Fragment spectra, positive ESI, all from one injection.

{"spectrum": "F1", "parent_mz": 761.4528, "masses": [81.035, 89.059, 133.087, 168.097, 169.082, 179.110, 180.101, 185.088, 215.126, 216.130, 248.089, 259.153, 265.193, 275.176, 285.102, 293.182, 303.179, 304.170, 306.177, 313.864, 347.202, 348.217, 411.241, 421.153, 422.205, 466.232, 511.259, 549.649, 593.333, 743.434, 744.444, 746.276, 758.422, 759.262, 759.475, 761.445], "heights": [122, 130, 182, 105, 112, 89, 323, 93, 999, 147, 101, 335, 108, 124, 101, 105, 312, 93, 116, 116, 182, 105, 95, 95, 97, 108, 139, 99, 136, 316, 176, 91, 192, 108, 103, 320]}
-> Ion formula C35H69O17+; adduct and structure open. This scan alone may not settle the call. RT = 4.0 min

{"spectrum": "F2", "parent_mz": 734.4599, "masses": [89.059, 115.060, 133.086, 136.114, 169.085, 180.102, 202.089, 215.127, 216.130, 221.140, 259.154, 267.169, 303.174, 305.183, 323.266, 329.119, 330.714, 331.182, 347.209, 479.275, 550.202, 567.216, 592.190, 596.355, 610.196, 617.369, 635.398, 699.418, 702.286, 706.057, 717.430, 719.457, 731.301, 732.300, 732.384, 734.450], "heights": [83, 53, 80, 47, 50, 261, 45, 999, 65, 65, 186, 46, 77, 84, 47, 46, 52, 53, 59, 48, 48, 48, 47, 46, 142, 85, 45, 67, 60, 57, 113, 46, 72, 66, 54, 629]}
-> Losses from the precursor: NH3 to 717.430. By mass alone: 133.086 C6H13O3+, 89.059 C4H9O2+. Formula candidates: C39H64N3O10+ 0.16; C44H64NO8+ 0.13. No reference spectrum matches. RT = 4.0 min

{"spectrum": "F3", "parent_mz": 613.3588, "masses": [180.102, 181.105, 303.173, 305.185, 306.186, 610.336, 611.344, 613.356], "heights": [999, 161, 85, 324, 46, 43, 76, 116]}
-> Best ion formula, uncertain: C33H49N4O7+. Likely class: Tetrapyrroles and derivatives. Estimated probability 0.70. RT = 4.0 min

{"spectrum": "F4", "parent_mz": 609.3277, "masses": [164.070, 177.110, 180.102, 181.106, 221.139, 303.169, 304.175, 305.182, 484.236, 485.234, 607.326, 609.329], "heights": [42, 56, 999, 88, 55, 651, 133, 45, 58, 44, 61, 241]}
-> Ion C33H45N4O7+, likely [M+H]+ of C33H44N4O7; structure open. RT = 3.9 min

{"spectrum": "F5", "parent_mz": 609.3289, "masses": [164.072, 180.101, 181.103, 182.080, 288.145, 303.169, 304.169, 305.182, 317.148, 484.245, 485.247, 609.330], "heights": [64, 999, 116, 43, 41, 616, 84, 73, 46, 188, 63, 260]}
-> Ion C33H45N4O7+, likely [M+H]+ of C33H44N4O7; structure open. Likely class: Tetrapyrroles and derivatives. Estimated probability 0.84. RT = 4.0 min.
Candidates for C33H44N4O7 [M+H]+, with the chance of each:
CCC1=C(C)C(Cc2[nH]c(Cc3[nH]c(CC4NC(=O)C(C)=C4CCO)c(C)c3CCC(=O)O)c(CCC(=O)O)c2C)NC1=O 0.30
CC=C1C(=O)NC(Cc2[nH]c(Cc3[nH]c(=CC4NC(=O)C(C)C4CC)c(=CO)c3CCC(=O)O)c(CCC(=O)O)c2C)C1C 0.04
CCC1C(=O)NC(Cc2[nH]c(Cc3[nH]c(C=C4NC(=O)C(C)C4CC)c(C)c3CCC(=O)O)c(CCC(=O)O)c2C)C1=CO 0.04
something else 0.62

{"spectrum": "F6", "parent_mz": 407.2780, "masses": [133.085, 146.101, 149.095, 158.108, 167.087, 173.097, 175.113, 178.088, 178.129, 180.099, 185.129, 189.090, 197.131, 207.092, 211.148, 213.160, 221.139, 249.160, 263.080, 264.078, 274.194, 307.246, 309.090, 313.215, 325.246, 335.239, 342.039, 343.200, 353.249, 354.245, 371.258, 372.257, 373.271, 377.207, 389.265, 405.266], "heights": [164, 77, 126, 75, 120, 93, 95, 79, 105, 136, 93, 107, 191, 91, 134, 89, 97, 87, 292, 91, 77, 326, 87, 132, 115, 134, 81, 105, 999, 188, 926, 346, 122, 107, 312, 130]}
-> Losses from the precursor: H2O to 389.265. Ion formula C24H39O5+; adduct and structure open. RT = 3.9 min

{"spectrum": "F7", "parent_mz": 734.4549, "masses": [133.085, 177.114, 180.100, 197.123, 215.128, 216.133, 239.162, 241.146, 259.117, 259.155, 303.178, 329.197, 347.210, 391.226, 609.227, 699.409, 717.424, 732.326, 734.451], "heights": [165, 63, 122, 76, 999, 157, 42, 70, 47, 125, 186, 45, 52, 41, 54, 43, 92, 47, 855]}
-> Ion C33H68NO16+, likely [M+NH4]+ of C33H64O16; structure open. Estimated probability 0.89. RT = 3.9 min.
Candidates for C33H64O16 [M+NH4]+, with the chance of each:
O=C(O)CCCCCCCC(=O)OCCOCCOCCOCCOCCOCCOCCOCCOCCOCCOCCOCCO (in silico) 0.19
something else 0.81

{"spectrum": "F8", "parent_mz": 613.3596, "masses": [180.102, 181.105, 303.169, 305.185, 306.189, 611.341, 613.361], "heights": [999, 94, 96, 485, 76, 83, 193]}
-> Ion C33H49N4O7+, likely [M+H]+ of C33H48N4O7; structure open. Likely class: Tetrapyrroles and derivatives. Estimated probability 0.70. RT = 4.0 min

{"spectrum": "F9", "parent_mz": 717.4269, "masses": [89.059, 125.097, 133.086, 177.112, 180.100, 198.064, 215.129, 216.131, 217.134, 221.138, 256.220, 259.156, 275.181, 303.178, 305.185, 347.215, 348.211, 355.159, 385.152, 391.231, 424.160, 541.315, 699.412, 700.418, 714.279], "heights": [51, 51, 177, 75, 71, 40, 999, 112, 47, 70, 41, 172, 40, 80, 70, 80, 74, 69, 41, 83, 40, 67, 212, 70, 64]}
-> Losses from the precursor: H2O to 699.412. Ion formula C33H65O16+; adduct and structure open. This scan alone may not settle the call. RT = 4.0 min

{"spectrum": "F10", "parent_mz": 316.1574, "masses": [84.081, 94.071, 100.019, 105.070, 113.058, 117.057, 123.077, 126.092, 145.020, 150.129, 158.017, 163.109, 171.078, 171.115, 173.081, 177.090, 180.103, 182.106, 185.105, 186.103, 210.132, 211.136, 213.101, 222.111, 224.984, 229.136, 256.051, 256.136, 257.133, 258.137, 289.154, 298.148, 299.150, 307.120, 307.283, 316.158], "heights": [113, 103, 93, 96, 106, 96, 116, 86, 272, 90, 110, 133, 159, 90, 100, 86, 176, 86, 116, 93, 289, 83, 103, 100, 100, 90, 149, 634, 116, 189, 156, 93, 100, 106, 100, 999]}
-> Losses from the precursor: C2H4O2 to 256.136. By mass alone: 105.070 C8H9+, 84.081 C5H10N+. No formula scored well. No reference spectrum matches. RT = 4.0 min

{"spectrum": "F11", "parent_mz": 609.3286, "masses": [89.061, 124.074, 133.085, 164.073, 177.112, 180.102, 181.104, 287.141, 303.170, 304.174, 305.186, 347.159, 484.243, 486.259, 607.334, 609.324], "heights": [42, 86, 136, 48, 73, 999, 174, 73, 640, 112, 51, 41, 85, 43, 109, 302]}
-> Ion C33H45N4O7+, likely [M+H]+ of C33H44N4O7; structure open. Likely class: Tetrapyrroles and derivatives. Estimated probability 0.83. RT = 3.9 min.
Candidates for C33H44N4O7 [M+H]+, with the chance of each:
CCC1=C(C)C(Cc2[nH]c(Cc3[nH]c(CC4NC(=O)C(C)=C4CCO)c(C)c3CCC(=O)O)c(CCC(=O)O)c2C)NC1=O 0.30
CC=C1C(=O)NC(Cc2[nH]c(Cc3[nH]c(=CC4NC(=O)C(C)C4CC)c(=CO)c3CCC(=O)O)c(CCC(=O)O)c2C)C1C 0.04
CCC1C(=O)NC(Cc2[nH]c(Cc3[nH]c(C=C4NC(=O)C(C)C4CC)c(C)c3CCC(=O)O)c(CCC(=O)O)c2C)C1=CO 0.04
something else 0.62

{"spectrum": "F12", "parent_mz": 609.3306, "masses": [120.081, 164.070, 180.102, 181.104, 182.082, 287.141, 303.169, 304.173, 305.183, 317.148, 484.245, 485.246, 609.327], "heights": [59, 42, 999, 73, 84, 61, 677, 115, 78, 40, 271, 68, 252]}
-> Ion C33H45N4O7+, likely [M+H]+ of C33H44N4O7; structure open. Likely class: Tetrapyrroles and derivatives. Estimated probability 0.84. RT = 4.0 min.
Candidates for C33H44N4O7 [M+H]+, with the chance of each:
CCC1=C(C)C(Cc2[nH]c(Cc3[nH]c(CC4NC(=O)C(C)=C4CCO)c(C)c3CCC(=O)O)c(CCC(=O)O)c2C)NC1=O 0.30
CC=C1C(=O)NC(Cc2[nH]c(Cc3[nH]c(=CC4NC(=O)C(C)C4CC)c(=CO)c3CCC(=O)O)c(CCC(=O)O)c2C)C1C 0.04
CCC1C(=O)NC(Cc2[nH]c(Cc3[nH]c(C=C4NC(=O)C(C)C4CC)c(C)c3CCC(=O)O)c(CCC(=O)O)c2C)C1=CO 0.04
something else 0.62

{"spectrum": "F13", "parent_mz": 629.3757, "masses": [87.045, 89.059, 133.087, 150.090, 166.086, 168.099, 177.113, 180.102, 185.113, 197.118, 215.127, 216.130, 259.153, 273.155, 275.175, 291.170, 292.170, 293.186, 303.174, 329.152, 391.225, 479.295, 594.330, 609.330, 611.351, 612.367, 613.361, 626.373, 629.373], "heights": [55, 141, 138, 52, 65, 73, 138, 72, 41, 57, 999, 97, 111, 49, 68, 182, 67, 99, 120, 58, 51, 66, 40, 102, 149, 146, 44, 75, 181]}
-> Ion C29H57O14+, likely [M+H]+ of C29H56O14; structure open. This scan alone may not settle the call. Estimated probability 0.75. RT = 3.9 min.
Candidates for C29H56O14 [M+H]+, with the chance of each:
C#CCOCCOCCOCCOCCOCCOCCOCCOCCOCCOCCOCCOCCOCCO 0.27
something else 0.73

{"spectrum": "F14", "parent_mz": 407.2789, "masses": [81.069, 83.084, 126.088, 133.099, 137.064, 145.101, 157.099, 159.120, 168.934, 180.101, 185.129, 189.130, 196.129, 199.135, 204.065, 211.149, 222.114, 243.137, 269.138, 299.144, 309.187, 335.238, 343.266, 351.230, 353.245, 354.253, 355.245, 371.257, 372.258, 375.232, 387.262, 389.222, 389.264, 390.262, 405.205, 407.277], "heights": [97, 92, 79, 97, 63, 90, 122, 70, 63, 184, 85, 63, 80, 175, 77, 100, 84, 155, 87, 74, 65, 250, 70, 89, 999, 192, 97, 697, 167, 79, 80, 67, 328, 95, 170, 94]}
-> Losses from the precursor: 2 H2O to 371.257, 3 H2O to 353.245. Ion C24H39O5+, likely [M+H]+ of C24H38O5; structure open. Likely class: Steroids and steroid derivatives. Estimated probability 0.74. RT = 3.9 min

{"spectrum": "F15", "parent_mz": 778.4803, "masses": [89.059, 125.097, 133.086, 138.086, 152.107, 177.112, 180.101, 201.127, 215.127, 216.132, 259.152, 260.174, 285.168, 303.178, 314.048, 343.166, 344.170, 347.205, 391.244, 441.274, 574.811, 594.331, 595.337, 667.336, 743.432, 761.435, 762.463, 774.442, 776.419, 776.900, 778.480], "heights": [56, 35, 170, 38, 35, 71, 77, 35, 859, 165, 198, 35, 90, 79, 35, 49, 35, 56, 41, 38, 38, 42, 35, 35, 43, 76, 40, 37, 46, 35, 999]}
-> Ion C35H72NO17+, likely [M+NH4]+ of C35H68O17; structure open. This scan alone may not settle the call. Estimated probability 0.92. RT = 4.0 min.
Candidates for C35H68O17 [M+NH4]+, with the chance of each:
O=C(O)CCCCCCCC(=O)OCCOCCOCCOCCOCCOCCOCCOCCOCCOCCOCCOCCOCCO (in silico) 0.19
something else 0.81

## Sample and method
Source: Homo sapiens
Instrument: maXis
Preparation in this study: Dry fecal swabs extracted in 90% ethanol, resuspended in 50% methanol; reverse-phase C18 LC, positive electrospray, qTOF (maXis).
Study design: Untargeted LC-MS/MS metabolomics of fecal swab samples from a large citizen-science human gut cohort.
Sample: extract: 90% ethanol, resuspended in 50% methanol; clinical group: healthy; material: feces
Title: AmericanGut3K dataset
Keywords: Fecal
MassIVE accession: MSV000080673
